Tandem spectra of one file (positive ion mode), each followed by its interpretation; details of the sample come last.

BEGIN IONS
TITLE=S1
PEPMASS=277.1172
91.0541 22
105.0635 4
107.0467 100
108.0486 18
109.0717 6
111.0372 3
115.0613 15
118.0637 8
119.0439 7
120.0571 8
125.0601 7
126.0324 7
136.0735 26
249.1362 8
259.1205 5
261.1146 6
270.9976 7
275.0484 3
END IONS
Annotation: Ranked ion formulas (unconfirmed): C14H17N2O4+ 0.33. Elutes at 4.4 min.

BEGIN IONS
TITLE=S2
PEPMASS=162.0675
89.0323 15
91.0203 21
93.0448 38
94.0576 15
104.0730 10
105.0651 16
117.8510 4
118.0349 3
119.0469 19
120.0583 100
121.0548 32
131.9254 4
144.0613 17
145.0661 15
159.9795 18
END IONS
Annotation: Ion formula C8H8N3O+; adduct and structure open. This scan alone may not settle the call. Elutes at 4.2 min.

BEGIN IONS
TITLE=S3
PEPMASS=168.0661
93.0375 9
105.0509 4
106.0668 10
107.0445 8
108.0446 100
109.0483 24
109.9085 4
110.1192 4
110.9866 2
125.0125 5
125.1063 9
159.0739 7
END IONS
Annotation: Ion C8H10NO3+, likely [M+H]+ of C8H9NO3; structure open. (p = 0.87). Elutes at 4.2 min.
Peak formulas, by exact mass: 108.0446 C6H6NO+ (loss of C2H4O2)

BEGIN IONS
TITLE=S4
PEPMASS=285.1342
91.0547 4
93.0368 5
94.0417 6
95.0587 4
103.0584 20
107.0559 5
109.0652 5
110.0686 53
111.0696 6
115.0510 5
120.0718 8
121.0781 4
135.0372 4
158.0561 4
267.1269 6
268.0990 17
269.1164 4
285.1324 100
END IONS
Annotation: Ion formula probably C15H17N4O2+. This scan alone may not settle the call. Elutes at 4.4 min.

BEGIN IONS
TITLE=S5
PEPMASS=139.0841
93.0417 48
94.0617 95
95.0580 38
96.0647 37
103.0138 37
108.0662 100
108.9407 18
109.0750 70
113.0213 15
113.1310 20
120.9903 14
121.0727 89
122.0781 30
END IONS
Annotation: Losses from the precursor: H2O to 121.0727, CH3NO to 94.0617, C2H6O to 93.0417. Elutes at 4.5 min.

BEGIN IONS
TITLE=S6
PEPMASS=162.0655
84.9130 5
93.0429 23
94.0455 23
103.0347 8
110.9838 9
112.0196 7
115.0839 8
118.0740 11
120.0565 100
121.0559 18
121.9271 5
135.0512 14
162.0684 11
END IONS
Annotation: Ion formula C8H8N3O+; adduct and structure open. This scan alone may not settle the call. Elutes at 4.1 min.

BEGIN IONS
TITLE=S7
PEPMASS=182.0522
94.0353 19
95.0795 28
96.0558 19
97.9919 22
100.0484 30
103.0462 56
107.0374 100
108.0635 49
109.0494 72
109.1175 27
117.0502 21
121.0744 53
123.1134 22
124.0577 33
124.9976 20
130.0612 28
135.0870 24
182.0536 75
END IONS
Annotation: Small ions: 108.0635 C3H10NO3+, 100.0484 C3H6N3O+. Elutes at 4.5 min.

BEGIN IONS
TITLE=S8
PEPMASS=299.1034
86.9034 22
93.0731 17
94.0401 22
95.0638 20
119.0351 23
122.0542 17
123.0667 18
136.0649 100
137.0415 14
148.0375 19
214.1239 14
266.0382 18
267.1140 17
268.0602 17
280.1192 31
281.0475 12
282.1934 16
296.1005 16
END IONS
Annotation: Ion formula probably C11H16N5O3S+. The selected precursor is its M+1 isotope peak. (p = 0.70). Elutes at 4.6 min.

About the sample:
Species: Bacteria (unidentified marine isolate)
Acquired on: micrOTOF-Q II
Insecticidal activity class: C
Medium: A1 liquid medium
Method: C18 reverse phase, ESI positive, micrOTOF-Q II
Extract: ethyl acetate
Material: bacterial culture extract
Dataset: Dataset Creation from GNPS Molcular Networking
Tags: Marine, Bacteria
Repository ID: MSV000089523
